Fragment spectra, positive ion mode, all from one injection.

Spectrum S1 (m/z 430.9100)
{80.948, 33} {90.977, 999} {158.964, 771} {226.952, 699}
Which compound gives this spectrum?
Reads as inorganic or metal-containing ion. Estimated probability 0.80. Retention 9.3 min.

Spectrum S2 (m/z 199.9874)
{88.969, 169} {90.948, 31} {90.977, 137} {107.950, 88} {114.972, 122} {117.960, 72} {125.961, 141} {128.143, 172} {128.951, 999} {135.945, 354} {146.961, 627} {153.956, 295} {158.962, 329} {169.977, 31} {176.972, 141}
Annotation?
Reads as inorganic or metal-containing ion. Estimated probability 0.80. Retention 9.2 min.

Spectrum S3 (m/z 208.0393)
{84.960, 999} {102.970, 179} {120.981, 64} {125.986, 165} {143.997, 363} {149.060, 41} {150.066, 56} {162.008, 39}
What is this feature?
Likely calcium adduct ion: CaC7H10N3O2+. Estimated probability 0.80. Retention 9.2 min.

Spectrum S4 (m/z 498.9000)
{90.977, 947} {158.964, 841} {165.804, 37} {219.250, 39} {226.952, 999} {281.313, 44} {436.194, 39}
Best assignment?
Likely salt cluster ion: C7H3O10F6Na6+. Estimated probability 0.96. Retention 9.4 min.

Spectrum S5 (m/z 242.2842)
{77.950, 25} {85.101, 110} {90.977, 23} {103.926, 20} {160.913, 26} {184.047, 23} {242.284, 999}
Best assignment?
Ion formula C16H36N+; adduct and structure open. Retention 9.4 min.

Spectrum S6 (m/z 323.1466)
{87.044, 278}(C4H7O2+) {244.942, 37} {251.126, 44}(C12H20NaO4+) {323.146, 999}(C15H24NaO6+ (precursor))
Best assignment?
Tentative composition C15H24NaO6+. Estimated probability 0.51. Retention 9.2 min.

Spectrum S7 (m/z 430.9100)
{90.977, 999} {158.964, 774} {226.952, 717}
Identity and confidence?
Reads as inorganic or metal-containing ion. Estimated probability 0.80. Retention 9.2 min.

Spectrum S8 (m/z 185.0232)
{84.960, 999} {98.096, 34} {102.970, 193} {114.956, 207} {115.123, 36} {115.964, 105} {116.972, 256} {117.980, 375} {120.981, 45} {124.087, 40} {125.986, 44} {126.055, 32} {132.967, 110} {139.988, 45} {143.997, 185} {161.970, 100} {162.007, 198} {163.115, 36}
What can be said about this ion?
Reads as inorganic or metal-containing ion. Estimated probability 0.80. Retention 9.3 min.

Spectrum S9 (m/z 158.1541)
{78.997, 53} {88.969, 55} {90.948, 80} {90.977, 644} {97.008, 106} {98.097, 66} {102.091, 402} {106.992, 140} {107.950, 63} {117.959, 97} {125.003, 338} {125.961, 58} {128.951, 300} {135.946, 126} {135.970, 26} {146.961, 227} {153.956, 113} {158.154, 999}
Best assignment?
C9H20NO+; most likely C9H19NO as [M+H]+. No structure assigned. Much of the strong signal is not assigned to this ion. Retention 9.3 min.

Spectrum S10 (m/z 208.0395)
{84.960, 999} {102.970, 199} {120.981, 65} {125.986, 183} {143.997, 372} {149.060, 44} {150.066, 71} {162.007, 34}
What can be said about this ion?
Likely calcium adduct ion: CaC7H10N3O2+. Estimated probability 0.80. Retention 9.3 min.

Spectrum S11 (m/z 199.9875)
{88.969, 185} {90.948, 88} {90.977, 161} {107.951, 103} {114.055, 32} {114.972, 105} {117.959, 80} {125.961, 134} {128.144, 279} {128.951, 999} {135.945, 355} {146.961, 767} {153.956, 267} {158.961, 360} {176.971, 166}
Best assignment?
Reads as inorganic or metal-containing ion. Estimated probability 0.80. Retention 9.3 min.

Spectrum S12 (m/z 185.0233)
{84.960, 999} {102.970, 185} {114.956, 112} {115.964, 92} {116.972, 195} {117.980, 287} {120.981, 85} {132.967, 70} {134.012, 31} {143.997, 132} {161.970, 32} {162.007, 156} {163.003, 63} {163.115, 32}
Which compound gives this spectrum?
Reads as inorganic or metal-containing ion. Estimated probability 0.80. Retention 9.2 min.

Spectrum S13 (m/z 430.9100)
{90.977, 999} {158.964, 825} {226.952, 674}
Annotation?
Reads as inorganic or metal-containing ion. Estimated probability 0.80. Retention 9.4 min.

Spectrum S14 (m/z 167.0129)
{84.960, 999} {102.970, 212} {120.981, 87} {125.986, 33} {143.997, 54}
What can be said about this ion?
Reads as inorganic or metal-containing ion. Estimated probability 0.80. Retention 9.3 min.

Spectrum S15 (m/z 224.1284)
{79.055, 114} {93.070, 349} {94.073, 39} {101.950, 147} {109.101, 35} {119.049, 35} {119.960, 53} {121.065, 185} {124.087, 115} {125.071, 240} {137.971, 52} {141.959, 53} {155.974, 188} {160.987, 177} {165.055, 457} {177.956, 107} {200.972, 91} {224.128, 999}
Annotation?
Ion formula C12H18NO3+; adduct and structure open. Retention 9.3 min.

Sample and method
Acquired on: Q Exactive
Method: positive mode
Run type: blank
Project: Marine DOM Hawaii K-Bay Survey
Keywords: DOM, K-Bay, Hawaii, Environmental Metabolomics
